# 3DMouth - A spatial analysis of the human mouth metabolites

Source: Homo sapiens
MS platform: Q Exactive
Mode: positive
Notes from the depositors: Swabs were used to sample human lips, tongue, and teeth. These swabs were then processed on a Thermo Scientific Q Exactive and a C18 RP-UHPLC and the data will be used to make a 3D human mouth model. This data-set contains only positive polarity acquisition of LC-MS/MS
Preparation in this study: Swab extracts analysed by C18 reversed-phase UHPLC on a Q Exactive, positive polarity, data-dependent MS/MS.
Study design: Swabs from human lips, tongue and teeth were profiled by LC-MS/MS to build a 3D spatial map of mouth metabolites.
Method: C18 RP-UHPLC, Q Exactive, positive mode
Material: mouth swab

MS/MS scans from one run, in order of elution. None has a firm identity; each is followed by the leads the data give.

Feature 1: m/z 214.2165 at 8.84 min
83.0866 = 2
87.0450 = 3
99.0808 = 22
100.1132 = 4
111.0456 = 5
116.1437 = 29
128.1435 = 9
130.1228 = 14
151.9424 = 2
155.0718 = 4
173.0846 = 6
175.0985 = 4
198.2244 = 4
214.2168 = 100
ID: Ion C13H28NO+, likely [M+H]+ of C13H27NO; structure open. A better scan would help confirm this. Confidence 0.85.
Peak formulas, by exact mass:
83.0866 C6H11+
99.0808 C6H11O+
100.1132 C6H14N+
116.1437 C7H18N+ loss of C6H10O
128.1435 C8H18N+ loss of C5H10O
130.1228 C7H16NO+ loss of C6H12
214.2168 C13H28NO+ precursor

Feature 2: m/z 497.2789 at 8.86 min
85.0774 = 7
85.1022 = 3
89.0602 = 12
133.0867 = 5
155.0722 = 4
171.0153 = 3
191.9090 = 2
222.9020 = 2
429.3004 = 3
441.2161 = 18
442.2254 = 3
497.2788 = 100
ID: Mass differences fit C4H8 to 441.2161. Small ions: 89.0602 C4H9O2+, 85.1022 C6H13+, 85.0774 C4H9N2+. Possible markers: 89.0602 (polyethylene glycol unit).

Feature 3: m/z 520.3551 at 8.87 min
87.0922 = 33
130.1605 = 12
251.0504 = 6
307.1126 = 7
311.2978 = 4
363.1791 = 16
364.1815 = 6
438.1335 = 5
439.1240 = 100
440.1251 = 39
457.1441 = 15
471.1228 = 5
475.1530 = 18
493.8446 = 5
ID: Small ions: 130.1605 C8H20N+, 87.0922 C4H11N2+.

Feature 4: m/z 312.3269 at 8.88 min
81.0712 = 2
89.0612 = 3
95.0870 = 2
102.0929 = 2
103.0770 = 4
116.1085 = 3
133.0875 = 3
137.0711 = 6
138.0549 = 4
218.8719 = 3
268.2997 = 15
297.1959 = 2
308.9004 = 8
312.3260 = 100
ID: Ion C20H42NO+, likely [M+H]+ of C20H41NO; structure open.

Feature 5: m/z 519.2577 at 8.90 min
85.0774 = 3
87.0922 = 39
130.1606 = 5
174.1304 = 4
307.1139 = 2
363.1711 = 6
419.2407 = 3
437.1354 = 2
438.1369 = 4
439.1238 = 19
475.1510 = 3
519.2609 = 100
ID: Small ions: 130.1606 C8H20N+, 87.0922 C4H11N2+, 85.0774 C4H9N2+.

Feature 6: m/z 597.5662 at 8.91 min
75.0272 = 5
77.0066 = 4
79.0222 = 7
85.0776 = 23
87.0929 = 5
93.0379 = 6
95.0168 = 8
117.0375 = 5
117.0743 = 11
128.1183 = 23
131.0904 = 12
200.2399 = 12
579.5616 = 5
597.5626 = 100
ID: Small ions: 87.0929 C4H11N2+, 85.0776 C4H9N2+.

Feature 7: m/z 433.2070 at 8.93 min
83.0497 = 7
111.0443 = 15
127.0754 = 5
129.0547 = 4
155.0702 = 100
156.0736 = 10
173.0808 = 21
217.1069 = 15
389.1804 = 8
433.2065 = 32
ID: Tentatively 1,4,7,14,17,20-hexaoxacyclohexacosane-8,13,21,26-tetrone, O=C1CCCCC(=O)OCCOCCOC(=O)CCCCC(=O)OCCOCCO1 (C20H32O10, [M+H]+). Likely class: Carboxylic acids and derivatives. Confidence 0.67.
Possible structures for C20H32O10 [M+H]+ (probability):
1,4,7,14,17,20-hexaoxacyclohexacosane-8,13,21,26-tetrone, O=C1CCCCC(=O)OCCOCCOC(=O)CCCCC(=O)OCCOCCO1, p=0.67
not listed, p=0.33
Peak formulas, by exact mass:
83.0497 C5H7O+
111.0443 C6H7O2+
127.0754 C7H11O2+
129.0547 C6H9O3+
173.0808 C8H13O4+
217.1069 C10H17O5+
389.1804 C18H29O9+ loss of C2H4O
433.2065 C20H33O10+ precursor

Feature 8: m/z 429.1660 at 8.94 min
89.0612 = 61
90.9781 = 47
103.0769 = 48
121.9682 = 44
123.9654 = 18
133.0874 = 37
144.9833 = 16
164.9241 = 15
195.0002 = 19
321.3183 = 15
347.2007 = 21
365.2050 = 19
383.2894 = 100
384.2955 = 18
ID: Small ions: 103.0769 C5H11O2+, 89.0612 C4H9O2+. Possible markers: 89.0612 (polyethylene glycol unit).

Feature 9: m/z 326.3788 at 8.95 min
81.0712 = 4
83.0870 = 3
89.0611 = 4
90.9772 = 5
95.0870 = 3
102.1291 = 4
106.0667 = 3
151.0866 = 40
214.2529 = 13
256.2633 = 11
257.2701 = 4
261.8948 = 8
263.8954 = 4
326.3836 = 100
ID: Small ions: 106.0667 C7H8N+, 102.1291 C6H16N+, 95.0870 C7H11+, 89.0611 C4H9O2+, 83.0870 C6H11+, 81.0712 C6H9+.

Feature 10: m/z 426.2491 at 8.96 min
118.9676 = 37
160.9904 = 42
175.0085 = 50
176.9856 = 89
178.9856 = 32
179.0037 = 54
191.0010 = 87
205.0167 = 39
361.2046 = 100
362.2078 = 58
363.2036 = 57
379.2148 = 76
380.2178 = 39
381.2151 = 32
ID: Probably not a sample metabolite as such: calcium adduct ion, CaC17H39N4O4Na+. Confidence 0.57.

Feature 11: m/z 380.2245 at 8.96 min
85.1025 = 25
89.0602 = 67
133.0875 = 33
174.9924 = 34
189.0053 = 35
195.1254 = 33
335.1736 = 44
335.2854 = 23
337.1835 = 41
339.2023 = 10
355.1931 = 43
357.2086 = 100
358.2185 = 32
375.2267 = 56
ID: Small ions: 89.0602 C4H9O2+, 85.1025 C6H13+. Possible markers: 89.0602 (polyethylene glycol unit).

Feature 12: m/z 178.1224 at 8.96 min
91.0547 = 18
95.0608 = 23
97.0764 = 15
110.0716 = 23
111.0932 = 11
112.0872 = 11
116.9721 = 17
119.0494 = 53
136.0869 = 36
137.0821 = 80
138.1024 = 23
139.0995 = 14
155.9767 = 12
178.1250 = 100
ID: Mass differences fit C3H9N to 119.0494. Small ions: 111.0932 C6H11N2+, 91.0547 C7H7+. Possible markers: 91.0547 (benzyl or tropylium).

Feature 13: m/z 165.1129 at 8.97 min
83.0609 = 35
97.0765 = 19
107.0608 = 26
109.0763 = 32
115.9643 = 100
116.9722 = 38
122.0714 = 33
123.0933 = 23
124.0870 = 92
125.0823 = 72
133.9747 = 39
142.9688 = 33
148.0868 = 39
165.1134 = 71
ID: Best ion formula, uncertain: C8H13N4+. Confidence 0.85.
Peak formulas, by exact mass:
83.0609 C4H7N2+ loss of C4H6N2
97.0765 C5H9N2+ loss of C3H4N2
107.0608 C6H7N2+ loss of C2H6N2
109.0763 C6H9N2+ loss of C2H4N2
122.0714 C6H8N3+ loss of C2H5N
123.0933 C7H11N2+ loss of CH2N2
124.0870 C6H10N3+ loss of C2H3N
125.0823 C5H9N4+ loss of C3H4
148.0868 C8H10N3+ loss of NH3
165.1134 C8H13N4+ precursor

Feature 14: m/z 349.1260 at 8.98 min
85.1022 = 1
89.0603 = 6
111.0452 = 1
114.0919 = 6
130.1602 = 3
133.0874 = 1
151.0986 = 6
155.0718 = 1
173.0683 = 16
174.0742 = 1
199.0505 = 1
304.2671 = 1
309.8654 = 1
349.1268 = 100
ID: Small ions: 130.1602 C8H20N+, 89.0603 C4H9O2+, 85.1022 C6H13+. Possible markers: 89.0603 (polyethylene glycol unit). Tentative formulas, best first: C13H21N2O9+ (80% of fragment height).

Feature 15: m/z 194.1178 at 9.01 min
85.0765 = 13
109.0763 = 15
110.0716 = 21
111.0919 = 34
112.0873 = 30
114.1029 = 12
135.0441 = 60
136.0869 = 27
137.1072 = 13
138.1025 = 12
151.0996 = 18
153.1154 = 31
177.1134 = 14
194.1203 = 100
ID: The ion is C11H16NO2+. A better scan would help confirm this.

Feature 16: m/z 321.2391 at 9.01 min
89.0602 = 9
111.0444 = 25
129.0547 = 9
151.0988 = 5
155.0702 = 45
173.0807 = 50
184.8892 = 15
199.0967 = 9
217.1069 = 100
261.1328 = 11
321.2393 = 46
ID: Best ion formula, uncertain: C18H34NaO3+. A better scan would help confirm this. Much of the strong signal is not assigned to this ion.

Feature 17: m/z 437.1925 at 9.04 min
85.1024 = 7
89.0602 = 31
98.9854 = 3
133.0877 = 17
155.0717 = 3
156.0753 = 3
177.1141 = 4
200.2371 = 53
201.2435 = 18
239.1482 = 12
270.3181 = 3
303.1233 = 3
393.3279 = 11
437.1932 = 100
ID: Small ions: 89.0602 C4H9O2+, 85.1024 C6H13+. Possible markers: 89.0602 (polyethylene glycol unit).

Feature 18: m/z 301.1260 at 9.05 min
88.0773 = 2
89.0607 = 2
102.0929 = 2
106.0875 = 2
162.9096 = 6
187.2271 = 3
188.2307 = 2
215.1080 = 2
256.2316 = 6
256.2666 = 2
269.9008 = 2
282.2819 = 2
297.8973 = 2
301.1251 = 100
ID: Small ions: 106.0875 C4H12NO2+, 102.0929 C5H12NO+, 89.0607 C4H9O2+, 88.0773 C4H10NO+. Possible markers: 89.0607 (polyethylene glycol unit).

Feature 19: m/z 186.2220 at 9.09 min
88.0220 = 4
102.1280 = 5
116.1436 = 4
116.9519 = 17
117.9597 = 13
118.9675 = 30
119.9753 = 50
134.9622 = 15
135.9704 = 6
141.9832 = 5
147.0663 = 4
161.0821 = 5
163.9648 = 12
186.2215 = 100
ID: The ion is C12H28N+. Possibly formed in the source. Much of the strong signal is not assigned to this ion.

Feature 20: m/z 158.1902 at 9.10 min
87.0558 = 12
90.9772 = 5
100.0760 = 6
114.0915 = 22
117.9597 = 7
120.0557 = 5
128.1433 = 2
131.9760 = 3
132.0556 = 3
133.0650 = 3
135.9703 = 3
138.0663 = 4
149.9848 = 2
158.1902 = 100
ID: Small ions: 128.1433 C8H18N+.

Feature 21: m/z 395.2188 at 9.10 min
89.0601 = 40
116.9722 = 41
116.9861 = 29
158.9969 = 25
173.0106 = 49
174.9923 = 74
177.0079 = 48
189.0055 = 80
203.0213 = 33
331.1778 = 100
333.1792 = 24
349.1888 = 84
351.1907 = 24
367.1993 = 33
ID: Small ions: 89.0601 C4H9O2+. Possible markers: 89.0601 (polyethylene glycol unit).

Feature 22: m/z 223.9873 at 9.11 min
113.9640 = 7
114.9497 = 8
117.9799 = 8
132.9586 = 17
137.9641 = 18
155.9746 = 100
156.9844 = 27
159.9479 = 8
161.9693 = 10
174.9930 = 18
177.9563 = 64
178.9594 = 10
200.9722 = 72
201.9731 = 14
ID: Likely inorganic or metal-containing ion. Confidence 0.80.

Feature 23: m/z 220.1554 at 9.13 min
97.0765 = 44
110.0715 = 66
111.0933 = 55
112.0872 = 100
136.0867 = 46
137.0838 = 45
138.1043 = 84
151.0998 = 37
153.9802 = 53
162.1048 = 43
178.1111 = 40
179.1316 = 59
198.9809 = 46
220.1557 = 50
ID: Best ion formula, uncertain: C11H18N5+. Confidence 0.52.
Peak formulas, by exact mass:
97.0765 C5H9N2+
110.0715 C5H8N3+
111.0933 C6H11N2+
112.0872 C5H10N3+
136.0867 C7H10N3+ loss of C4H8N2
137.0838 C6H9N4+ loss of C5H9N
138.1043 C7H12N3+ loss of C4H6N2
151.0998 C7H11N4+ loss of C4H7N
162.1048 C9H12N3+ loss of C2H6N2
178.1111 C8H12N5+ loss of C3H6
179.1316 C9H15N4+ loss of C2H3N
220.1557 C11H18N5+ precursor

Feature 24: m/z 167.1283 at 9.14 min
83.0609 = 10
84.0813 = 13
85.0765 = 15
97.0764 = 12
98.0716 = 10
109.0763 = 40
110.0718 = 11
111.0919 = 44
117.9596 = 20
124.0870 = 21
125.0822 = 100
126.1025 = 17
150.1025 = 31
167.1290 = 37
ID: Ion C8H15N4+, likely [M+H]+ of C8H14N4; structure open. Confidence 0.86.
Peak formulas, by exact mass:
83.0609 C4H7N2+ loss of C4H8N2
84.0813 C5H10N+ loss of C3H5N3
85.0765 C4H9N2+ loss of C4H6N2
97.0764 C5H9N2+ loss of C3H6N2
98.0716 C4H8N3+ loss of C4H7N
109.0763 C6H9N2+ loss of C2H6N2
110.0718 C5H8N3+ loss of C3H7N
111.0919 C6H11N2+ loss of C2H4N2
124.0870 C6H10N3+ loss of C2H5N
125.0822 C5H9N4+ loss of C3H6
126.1025 C6H12N3+ loss of C2H3N
150.1025 C8H12N3+ loss of NH3
167.1290 C8H15N4+ precursor

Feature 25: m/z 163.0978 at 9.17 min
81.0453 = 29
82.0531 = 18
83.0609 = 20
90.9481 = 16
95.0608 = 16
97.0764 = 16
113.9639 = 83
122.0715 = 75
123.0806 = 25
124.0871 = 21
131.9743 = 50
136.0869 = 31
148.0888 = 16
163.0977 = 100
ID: The ion is C8H11N4+. Confidence 1.00.
Peak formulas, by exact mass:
81.0453 C4H5N2+ loss of C4H6N2
83.0609 C4H7N2+ loss of C4H4N2
95.0608 C5H7N2+ loss of C3H4N2
97.0764 C5H9N2+ loss of C3H2N2
122.0715 C6H8N3+ loss of C2H3N
124.0871 C6H10N3+ loss of C2HN
136.0869 C7H10N3+ loss of HCN
163.0977 C8H11N4+ precursor

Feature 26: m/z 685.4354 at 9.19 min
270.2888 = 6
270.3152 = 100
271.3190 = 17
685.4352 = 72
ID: The ion is C42H63NaO4P+. This ion alone may not settle the call. Much of the strong signal is not assigned to this ion.

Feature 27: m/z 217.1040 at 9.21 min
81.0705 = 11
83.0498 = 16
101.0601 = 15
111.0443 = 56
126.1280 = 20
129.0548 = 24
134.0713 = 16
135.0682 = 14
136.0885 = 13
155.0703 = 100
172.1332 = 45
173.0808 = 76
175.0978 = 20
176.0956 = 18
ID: Small ions: 81.0705 C6H9+.

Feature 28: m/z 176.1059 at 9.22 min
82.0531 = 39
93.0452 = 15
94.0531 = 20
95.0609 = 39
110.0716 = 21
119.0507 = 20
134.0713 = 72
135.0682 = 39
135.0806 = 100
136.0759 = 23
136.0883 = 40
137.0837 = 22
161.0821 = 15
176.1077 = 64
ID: Best ion formula, uncertain: C11H14NO+. A better scan would help confirm this. Confidence 0.86.
Peak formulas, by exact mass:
119.0507 C8H7O+ loss of C3H7N
135.0806 C9H11O+ loss of C2H3N
136.0759 C8H10NO+ loss of C3H4
176.1077 C11H14NO+ precursor

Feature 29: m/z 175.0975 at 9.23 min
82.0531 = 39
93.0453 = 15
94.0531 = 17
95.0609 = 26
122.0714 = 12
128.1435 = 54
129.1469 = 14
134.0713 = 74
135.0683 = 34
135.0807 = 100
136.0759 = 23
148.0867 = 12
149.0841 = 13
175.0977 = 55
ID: Best ion formula, uncertain: C9H11N4+. A better scan would help confirm this. Confidence 0.84.
Peak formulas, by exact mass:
93.0453 C5H5N2+ loss of C4H6N2
95.0609 C5H7N2+ loss of C4H4N2
122.0714 C6H8N3+ loss of C3H3N
134.0713 C7H8N3+ loss of C2H3N
135.0683 C6H7N4+ loss of C3H4
148.0867 C8H10N3+ loss of HCN
149.0841 C7H9N4+ loss of C2H2
175.0977 C9H11N4+ precursor
